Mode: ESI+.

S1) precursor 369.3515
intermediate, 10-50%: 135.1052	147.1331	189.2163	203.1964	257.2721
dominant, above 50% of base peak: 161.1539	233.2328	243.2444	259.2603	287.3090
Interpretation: Best ion formula, uncertain: C27H45+. A better scan would help confirm this. Some main peaks are unassigned, so the spectrum may be mixed. It comes off at 1675 s.

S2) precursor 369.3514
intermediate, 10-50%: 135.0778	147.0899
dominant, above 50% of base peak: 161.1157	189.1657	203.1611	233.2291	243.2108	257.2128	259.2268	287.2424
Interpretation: Best ion formula, uncertain: C27H45+. Some main peaks are unassigned, so the spectrum may be mixed. It comes off at 1711 s.

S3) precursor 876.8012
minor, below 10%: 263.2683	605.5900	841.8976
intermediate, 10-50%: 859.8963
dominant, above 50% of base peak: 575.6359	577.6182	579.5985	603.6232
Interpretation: The ion is C55H106NO6+. A better scan would help confirm this. It comes off at 1702 s.

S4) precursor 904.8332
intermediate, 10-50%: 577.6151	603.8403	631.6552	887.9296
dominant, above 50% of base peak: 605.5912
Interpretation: Best ion formula, uncertain: C57H110NO6+. It comes off at 1722 s.

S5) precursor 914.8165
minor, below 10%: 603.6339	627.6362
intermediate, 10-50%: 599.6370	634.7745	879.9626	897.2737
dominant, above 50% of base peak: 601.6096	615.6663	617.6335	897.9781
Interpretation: Best ion formula, uncertain: C58H108NO6+. It comes off at 1686 s.

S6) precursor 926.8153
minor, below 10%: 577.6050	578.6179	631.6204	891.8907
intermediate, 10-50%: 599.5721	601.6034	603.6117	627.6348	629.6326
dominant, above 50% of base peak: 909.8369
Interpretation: The ion is C59H108NO6+. A better scan would help confirm this. It comes off at 1670 s.

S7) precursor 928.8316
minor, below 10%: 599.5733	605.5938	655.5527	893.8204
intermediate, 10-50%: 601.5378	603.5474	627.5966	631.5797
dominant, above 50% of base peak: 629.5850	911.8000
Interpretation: Best ion formula, uncertain: C59H110NO6+. A better scan would help confirm this. It comes off at 1696 s.

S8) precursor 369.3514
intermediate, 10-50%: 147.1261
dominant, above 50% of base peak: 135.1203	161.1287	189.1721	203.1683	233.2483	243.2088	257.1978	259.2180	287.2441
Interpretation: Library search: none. Formula: undetermined. Fragments with one fitting formula: 161.1287 C7H17N2O2+. It comes off at 1683 s.

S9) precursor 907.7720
minor, below 10%: 603.6939	605.6581 [C42H85O+]	606.6737	607.6812	626.5452	651.6682 [C43H87O3+]	889.9967
intermediate, 10-50%: 627.6255
dominant, above 50% of base peak: 623.6631	625.6145 [C40H81O4+]
Interpretation: Ion C57H104NaO6+, likely [M+Na]+ of C57H104O6; structure open. Class: Glycerolipids. A better scan would help confirm this. It comes off at 1695 s.

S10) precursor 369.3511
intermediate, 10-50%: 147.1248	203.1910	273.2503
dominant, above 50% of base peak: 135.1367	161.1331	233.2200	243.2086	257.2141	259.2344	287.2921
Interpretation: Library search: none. Formula: undetermined. Fragments with one fitting formula: 161.1331 C12H17+, 147.1248 C5H15N4O+. It comes off at 1692 s.

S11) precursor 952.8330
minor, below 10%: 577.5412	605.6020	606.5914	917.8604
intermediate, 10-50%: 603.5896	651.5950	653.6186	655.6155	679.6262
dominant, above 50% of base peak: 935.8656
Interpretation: Best ion formula, uncertain: C61H110NO6+. A better scan would help confirm this. Some main peaks are unassigned, so the spectrum may be mixed. It comes off at 1679 s.

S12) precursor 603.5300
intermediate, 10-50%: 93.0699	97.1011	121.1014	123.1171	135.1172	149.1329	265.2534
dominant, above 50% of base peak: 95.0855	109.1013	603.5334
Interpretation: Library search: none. Candidate ion formulas, none certain: C34H71N2O6+ (90% of fragment height). Under C34H71N2O6+: peaks explained: 265.2534 C18H33O+, 149.1329 C11H17+, 135.1172 C10H15+, 123.1171 C9H15+, 121.1014 C9H13+, 109.1013 C8H13+, 97.1011 C7H13+, 95.0855 C7H11+, 93.0699 C7H9+. It comes off at 1667 s.

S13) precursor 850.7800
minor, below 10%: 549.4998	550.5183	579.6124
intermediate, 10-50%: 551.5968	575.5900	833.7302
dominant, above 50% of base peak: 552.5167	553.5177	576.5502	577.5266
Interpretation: Best ion formula, uncertain: C53H102NO6+. The selected precursor is its M+2 isotope peak. It comes off at 1673 s.

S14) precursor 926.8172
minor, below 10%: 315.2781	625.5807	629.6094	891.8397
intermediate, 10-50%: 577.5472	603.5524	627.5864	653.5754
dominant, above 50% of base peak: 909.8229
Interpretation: Best ion formula, uncertain: C59H108NO6+. A better scan would help confirm this. It comes off at 1679 s.

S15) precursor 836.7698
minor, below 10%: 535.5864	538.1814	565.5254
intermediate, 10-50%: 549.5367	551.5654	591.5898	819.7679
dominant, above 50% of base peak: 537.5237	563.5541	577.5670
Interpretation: Best ion formula, uncertain: C52H102NO6+. It comes off at 1677 s.

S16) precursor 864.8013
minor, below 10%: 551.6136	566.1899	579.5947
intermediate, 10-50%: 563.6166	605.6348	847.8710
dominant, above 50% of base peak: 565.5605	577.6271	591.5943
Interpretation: Best ion formula, uncertain: C54H106NO6+. It comes off at 1710 s.

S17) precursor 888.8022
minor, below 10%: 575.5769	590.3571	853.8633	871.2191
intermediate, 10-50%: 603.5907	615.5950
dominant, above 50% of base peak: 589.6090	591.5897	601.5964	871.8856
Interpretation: The ion is C56H106NO6+. A better scan would help confirm this. It comes off at 1675 s.

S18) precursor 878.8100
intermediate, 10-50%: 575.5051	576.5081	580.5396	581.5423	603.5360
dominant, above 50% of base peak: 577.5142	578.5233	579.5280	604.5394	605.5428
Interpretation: Best ion formula, uncertain: C55H106NO6+. The selected precursor is its M+2 isotope peak. It comes off at 1698 s.

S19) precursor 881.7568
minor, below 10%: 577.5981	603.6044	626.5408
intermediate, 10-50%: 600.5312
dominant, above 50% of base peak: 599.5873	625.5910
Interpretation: The ion is C55H102NaO6+. A better scan would help confirm this. It comes off at 1689 s.

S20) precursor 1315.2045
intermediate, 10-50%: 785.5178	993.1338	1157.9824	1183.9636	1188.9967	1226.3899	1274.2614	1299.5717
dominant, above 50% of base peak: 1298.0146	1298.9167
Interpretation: The ion is C90H156NO4+. This ion alone may not settle the call. Some main peaks are unassigned, so the spectrum may be mixed. It comes off at 1712 s.

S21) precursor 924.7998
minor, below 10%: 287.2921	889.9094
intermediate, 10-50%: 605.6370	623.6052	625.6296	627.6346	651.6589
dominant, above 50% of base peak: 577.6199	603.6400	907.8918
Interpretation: The ion is C59H106NO6+. A better scan would help confirm this. It comes off at 1668 s.

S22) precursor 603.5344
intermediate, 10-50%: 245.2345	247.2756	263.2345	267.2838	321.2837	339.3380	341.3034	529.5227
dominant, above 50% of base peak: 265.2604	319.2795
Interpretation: Best ion formula, uncertain: C39H71O4+. It comes off at 1700 s.

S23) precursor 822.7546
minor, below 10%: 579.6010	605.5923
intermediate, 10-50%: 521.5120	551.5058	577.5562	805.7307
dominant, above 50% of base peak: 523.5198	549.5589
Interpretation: Best ion formula, uncertain: C51H100NO6+. It comes off at 1671 s.

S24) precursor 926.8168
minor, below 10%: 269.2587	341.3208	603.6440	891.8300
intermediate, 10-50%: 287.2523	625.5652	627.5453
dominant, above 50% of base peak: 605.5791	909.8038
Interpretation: Best ion formula, uncertain: C59H108NO6+. A better scan would help confirm this. It comes off at 1688 s.

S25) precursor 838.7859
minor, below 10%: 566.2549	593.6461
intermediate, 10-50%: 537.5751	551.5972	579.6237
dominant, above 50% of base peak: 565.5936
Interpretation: Ion C52H104NO6+, likely [M+NH4]+ of C52H100O6; structure open. It comes off at 1705 s.

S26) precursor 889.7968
intermediate, 10-50%: 95.0856 [C7H11+]	109.1011 [C8H13+]	123.1167 [C9H15+]	265.2521 [C18H33O+]	589.5209 [C38H69O4+]	591.5343 [C38H71O4+]	601.5193 [C39H69O4+]
dominant, above 50% of base peak: 590.5239	592.5396	602.5234
Interpretation: Best ion formula, uncertain: C55H105N2O6+. This ion alone may not settle the call. It comes off at 1671 s.

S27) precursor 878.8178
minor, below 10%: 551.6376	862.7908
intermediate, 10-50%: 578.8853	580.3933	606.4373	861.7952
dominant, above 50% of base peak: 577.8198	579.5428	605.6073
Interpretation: Best ion formula, uncertain: C55H108NO6+. It comes off at 1722 s.

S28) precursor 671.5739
minor, below 10%: 135.1171	147.1171 [C11H15+]	149.1327	161.1328 [C12H17+]	175.1485	370.3560
intermediate, 10-50%: 304.2335	369.3524 [C27H45+]
dominant, above 50% of base peak: 303.2300 [C18H32NaO2+]	671.5754 [C45H76NaO2+ precursor]
Interpretation: A weak lead: CE 18:2, C45H76O2, [M+Na]+. It comes off at 1710 s.

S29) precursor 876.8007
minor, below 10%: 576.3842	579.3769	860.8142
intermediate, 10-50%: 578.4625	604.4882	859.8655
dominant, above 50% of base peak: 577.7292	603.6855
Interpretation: The ion is C55H106NO6+. A better scan would help confirm this. It comes off at 1686 s.

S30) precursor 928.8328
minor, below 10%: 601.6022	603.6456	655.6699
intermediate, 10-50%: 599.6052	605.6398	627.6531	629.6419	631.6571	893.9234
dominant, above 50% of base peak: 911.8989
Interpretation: Best ion formula, uncertain: C59H110NO6+. It comes off at 1704 s.

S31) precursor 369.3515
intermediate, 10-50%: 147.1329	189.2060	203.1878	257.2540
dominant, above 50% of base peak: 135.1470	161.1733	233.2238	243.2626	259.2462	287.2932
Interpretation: The ion is C27H45+. A better scan would help confirm this. Some main peaks are unassigned, so the spectrum may be mixed. It comes off at 1720 s.

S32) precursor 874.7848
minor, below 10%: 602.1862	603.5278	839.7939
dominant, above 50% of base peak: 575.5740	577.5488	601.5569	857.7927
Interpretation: Best ion formula, uncertain: C55H104NO6+. It comes off at 1670 s.

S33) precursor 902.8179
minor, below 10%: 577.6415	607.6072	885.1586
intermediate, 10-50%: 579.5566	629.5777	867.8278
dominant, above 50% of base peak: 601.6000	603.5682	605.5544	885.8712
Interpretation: The ion is C57H108NO6+. It comes off at 1707 s.

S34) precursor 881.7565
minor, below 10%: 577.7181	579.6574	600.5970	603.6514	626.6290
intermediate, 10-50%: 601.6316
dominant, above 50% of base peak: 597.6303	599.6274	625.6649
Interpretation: Ion C55H102NaO6+, likely [M+Na]+ of C55H102O6; structure open. Class: Glycerolipids. A better scan would help confirm this. It comes off at 1699 s.

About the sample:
Organism or sample type: Homo sapiens
MS platform: LTQ Velos ETD
Study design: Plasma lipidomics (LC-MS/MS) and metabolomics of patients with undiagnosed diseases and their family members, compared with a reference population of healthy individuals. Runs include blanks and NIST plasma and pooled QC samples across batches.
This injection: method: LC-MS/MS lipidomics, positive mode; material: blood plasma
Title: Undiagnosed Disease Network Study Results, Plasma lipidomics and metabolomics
